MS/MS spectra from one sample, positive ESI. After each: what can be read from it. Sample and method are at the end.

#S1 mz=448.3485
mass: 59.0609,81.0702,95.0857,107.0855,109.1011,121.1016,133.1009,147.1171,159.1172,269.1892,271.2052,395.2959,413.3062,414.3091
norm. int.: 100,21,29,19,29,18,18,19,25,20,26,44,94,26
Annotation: Small ions: 159.1172 C12H15+, 147.1171 C11H15+, 133.1009 C10H13+, 121.1016 C9H13+, 109.1011 C8H13+, 107.0855 C8H11+, 95.0857 C7H11+, 81.0702 C6H9+, 59.0609 C2H7N2+. Retention 255 s.

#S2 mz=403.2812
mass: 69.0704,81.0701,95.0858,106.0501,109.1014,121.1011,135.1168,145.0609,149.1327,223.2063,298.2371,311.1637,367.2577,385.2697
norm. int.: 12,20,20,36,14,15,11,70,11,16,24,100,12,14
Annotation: Likely formula C20H38N2O6 ([M+H]+, ion C20H39N2O6+). Class: Carboxylic acids and derivatives. Retention 297 s.
Candidates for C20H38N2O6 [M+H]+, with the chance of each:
  CCCCCCCCCCCCC(O)CC(=O)NCC(=O)NC(CO)C(=O)O (in silico) 0.08
  CC(C)CCCCCCCCCC(O)CC(=O)NCC(=O)NC(CO)C(=O)O (in silico) 0.07
  none of these 0.85
Peak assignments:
  385.2697 C20H37N2O5+
  367.2577 C20H35N2O4+
  298.2371 C17H32NO3+
  223.2063 C15H27O+
  149.1327 C11H17+
  145.0609 C5H9N2O3+
  135.1168 C10H15+
  121.1011 C9H13+
  109.1014 C8H13+
  106.0501 C3H8NO3+
  95.0858 C7H11+
  81.0701 C6H9+
  69.0704 C5H9+

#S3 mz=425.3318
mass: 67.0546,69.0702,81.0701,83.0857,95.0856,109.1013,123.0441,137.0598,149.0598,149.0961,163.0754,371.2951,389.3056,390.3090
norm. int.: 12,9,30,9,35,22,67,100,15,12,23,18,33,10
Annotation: Small ions: 109.1013 C8H13+, 95.0856 C7H11+, 83.0857 C6H11+, 81.0701 C6H9+, 69.0702 C5H9+, 67.0546 C5H7+. Retention 300 s.

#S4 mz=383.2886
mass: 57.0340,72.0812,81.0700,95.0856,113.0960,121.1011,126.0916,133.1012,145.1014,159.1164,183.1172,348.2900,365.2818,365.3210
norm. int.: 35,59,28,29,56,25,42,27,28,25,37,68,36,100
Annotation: Small ions: 159.1164 C12H15+, 145.1014 C11H13+, 133.1012 C10H13+, 121.1011 C9H13+, 95.0856 C7H11+, 81.0700 C6H9+, 72.0812 C4H10N+, 57.0340 C3H5O+. Retention 279 s.

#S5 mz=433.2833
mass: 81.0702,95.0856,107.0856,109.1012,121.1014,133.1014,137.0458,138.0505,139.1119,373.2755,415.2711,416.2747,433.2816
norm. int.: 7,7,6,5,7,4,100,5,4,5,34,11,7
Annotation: Ion formula probably C23H37N4O4+. Retention 276 s.
Peak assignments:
  433.2816 C23H37N4O4+ precursor
  415.2711 C23H35N4O3+
  139.1119 C9H15O+
  137.0458 C5H5N4O+
  133.1014 C10H13+
  121.1014 C9H13+
  109.1012 C8H13+
  107.0856 C8H11+
  95.0856 C7H11+
  81.0702 C6H9+

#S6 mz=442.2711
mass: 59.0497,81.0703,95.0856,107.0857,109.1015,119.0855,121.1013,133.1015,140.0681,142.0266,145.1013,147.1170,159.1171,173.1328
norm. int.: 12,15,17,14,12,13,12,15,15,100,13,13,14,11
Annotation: Small ions: 173.1328 C13H17+, 159.1171 C12H15+, 147.1170 C11H15+, 145.1013 C11H13+, 133.1015 C10H13+, 121.1013 C9H13+, 119.0855 C9H11+, 109.1015 C8H13+, 107.0857 C8H11+, 95.0856 C7H11+, 81.0703 C6H9+, 59.0497 C3H7O+. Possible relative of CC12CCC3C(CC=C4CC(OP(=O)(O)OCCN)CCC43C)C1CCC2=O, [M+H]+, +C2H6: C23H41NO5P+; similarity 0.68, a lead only. Retention 234 s.

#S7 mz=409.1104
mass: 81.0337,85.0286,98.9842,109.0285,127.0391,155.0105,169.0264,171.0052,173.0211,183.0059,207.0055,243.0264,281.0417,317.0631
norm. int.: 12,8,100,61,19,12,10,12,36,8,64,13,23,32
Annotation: Small ions: 85.0286 C4H5O2+. Candidate ion formulas, none certain: C17H22NaO10+ (score 0.30, explains 100%); C21H22NaO5S+ (score 0.15, explains 100%). Retention 308 s.

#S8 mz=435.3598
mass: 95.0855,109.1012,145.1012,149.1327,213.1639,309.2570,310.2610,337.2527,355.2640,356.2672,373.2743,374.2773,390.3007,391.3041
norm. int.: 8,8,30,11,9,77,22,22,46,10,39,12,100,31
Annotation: Likely formula C26H43NO3 ([M+NH4]+, ion C26H47N2O3+). Class: Steroids and steroid derivatives. Retention 256 s.
Candidates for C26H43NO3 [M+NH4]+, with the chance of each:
  CC(CCC(=O)N(C)C)C1CCC2C3CCC4CC(O)CCC4(C)C3CC(=O)C12C (in silico) 0.18
  none of these 0.82
Peak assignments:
  390.3007 C24H40NO3+
  309.2570 C23H33+
  213.1639 C16H21+
  149.1327 C11H17+
  145.1012 C11H13+
  109.1012 C8H13+
  95.0855 C7H11+

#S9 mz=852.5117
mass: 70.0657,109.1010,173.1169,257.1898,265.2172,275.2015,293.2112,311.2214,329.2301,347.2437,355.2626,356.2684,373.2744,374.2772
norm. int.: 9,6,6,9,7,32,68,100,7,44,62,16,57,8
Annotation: Small ions: 109.1010 C8H13+, 70.0657 C4H8N+. Retention 224 s.

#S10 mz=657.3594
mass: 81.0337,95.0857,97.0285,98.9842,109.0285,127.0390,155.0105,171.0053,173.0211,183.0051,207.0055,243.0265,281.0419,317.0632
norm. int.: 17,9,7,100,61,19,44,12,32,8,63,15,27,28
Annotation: Small ions: 95.0857 C7H11+. Candidate ion formulas, none certain: C35H54NaO10+ (score 0.11, explains 100%). Retention 308 s.

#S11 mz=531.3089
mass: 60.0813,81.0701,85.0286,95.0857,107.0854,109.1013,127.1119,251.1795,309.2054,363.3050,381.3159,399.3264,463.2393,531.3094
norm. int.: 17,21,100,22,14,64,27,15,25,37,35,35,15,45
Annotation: Small ions: 109.1013 C8H13+, 107.0854 C8H11+, 95.0857 C7H11+, 85.0286 C4H5O2+, 81.0701 C6H9+, 60.0813 C3H10N+. Often a marker: 85.0286 (the acylcarnitine marker); isomers are possible. Retention 259 s.

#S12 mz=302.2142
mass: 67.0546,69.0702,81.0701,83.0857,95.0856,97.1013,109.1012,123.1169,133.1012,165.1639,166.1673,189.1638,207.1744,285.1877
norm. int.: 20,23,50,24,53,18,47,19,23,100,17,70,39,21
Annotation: Ion formula probably C16H32NO2S+. Retention 270 s.
Peak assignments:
  285.1877 C16H29O2S+
  207.1744 C14H23O+
  189.1638 C14H21+
  165.1639 C12H21+
  133.1012 C10H13+
  123.1169 C9H15+
  109.1012 C8H13+
  97.1013 C7H13+
  95.0856 C7H11+
  83.0857 C6H11+
  81.0701 C6H9+
  69.0702 C5H9+
  67.0546 C5H7+

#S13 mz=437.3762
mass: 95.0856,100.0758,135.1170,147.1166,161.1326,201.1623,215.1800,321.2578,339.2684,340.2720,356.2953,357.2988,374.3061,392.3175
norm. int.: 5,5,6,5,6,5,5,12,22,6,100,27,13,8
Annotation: [M+NH4]+ of C26H45NO3; probably CC(CCC(=O)N(C)C)C1CCC2C3CCC4CC(O)CCC4(C)C3CC(O)C12C or a near isomer. Class: Steroids and steroid derivatives. Retention 274 s.
Candidates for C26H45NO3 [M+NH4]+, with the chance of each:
  CC(CCC(=O)N(C)C)C1CCC2C3CCC4CC(O)CCC4(C)C3CC(O)C12C 0.36
  none of these 0.64
Peak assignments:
  392.3175 C24H42NO3+
  374.3061 C24H40NO2+
  356.2953 C24H38NO+
  215.1800 C16H23+
  161.1326 C12H17+
  147.1166 C11H15+
  135.1170 C10H15+
  100.0758 C5H10NO+
  95.0856 C7H11+

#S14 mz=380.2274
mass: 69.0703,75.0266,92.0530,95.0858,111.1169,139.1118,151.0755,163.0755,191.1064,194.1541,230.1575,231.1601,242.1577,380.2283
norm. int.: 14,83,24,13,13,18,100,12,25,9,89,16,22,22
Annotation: Ion formula probably C21H34NO3S+. A better scan would help confirm this. Retention 284 s.
Candidates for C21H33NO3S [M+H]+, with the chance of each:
  CSCCNC(=O)C(C)CCCC1(C)CCc2cc(O)c(C)c(C)c2O1 (in silico) 0.13
  none of these 0.87
Peak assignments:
  380.2283 C21H34NO3S+ precursor
  242.1577 C13H24NOS+
  230.1575 C12H24NOS+
  194.1541 C12H20NO+
  191.1064 C12H15O2+
  163.0755 C10H11O2+
  151.0755 C9H11O2+
  139.1118 C9H15O+
  111.1169 C8H15+
  95.0858 C7H11+
  92.0530 C3H10NS+
  75.0266 C3H7S+
  69.0703 C5H9+

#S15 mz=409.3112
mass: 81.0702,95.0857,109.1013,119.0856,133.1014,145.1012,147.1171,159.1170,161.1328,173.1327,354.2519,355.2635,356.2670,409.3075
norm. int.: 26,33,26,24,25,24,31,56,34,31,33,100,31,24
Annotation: Candidate ion formulas, none certain: C28H41O2+ (score 0.80, explains 85%). Assuming C28H41O2+: main product ions: 355.2635 C24H35O2+, 173.1327 C13H17+, 161.1328 C12H17+, 159.1170 C12H15+, 147.1171 C11H15+, 145.1012 C11H13+, 133.1014 C10H13+, 119.0856 C9H11+, 109.1013 C8H13+, 95.0857 C7H11+, 81.0702 C6H9+. Retention 250 s.

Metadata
Sample origin: Mus musculus
Acquired on: Q Exactive
Study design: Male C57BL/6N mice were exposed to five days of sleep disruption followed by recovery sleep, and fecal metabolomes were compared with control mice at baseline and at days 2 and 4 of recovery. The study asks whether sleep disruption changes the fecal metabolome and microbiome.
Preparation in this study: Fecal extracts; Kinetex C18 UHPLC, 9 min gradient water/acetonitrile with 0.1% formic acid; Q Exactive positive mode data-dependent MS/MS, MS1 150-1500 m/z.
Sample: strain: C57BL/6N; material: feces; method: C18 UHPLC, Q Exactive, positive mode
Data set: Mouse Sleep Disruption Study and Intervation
